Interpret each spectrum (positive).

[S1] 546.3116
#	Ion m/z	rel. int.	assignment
1	59.0487	66	C3H7O+
2	89.0593	44	C4H9O2+
3	101.0589	121	C5H9O2+
4	103.0382	129	C4H7O3+
5	113.0592	43	C6H9O2+
6	117.0539	999	C5H9O3+
7	133.0851	55	C6H13O3+
8	161.0797	112	C7H13O4+
9	182.1542	20
-> Likely formula C23H44O13 ([M+NH4]+, ion C23H48NO13+). This scan alone may not settle the call. Estimated probability 0.82. RT 304 s.

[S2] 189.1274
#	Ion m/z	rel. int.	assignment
1	147.0800	9	C10H11O+
2	161.0957	16	C11H13O+
3	161.1320	6	C12H17+
4	174.1036	15	C12H14O+•
5	189.1269	999	C13H17O+ (precursor)
-> Likely formula C13H16O ([M+H]+, ion C13H17O+). Estimated probability 0.85. RT 419 s.

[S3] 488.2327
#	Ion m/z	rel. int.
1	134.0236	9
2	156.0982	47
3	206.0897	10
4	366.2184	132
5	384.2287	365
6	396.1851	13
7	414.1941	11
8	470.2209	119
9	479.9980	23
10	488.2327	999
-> Neutral losses: H2O to 470.2209. Ranked ion formulas (unconfirmed): C25H40Cl2NO4+, score 0.18. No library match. RT 495 s.

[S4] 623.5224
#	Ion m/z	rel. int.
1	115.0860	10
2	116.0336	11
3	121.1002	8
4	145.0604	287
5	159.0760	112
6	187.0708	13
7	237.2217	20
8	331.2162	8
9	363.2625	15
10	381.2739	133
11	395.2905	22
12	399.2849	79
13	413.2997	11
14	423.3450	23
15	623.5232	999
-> By mass alone: 159.0760 C6H11N2O3+, 145.0604 C5H9N2O3+. No formula scored well. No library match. RT 747 s.

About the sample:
Source given for the study: environmental samples
Instrument: LTQ Orbitrap Elite
Setting: pier ocean water
Extract: PPL solid-phase extraction
Material: seawater or river water
Site: Imperial Beach
Latitude and longitude as deposited: 32.58 N, 117.14 W
Method: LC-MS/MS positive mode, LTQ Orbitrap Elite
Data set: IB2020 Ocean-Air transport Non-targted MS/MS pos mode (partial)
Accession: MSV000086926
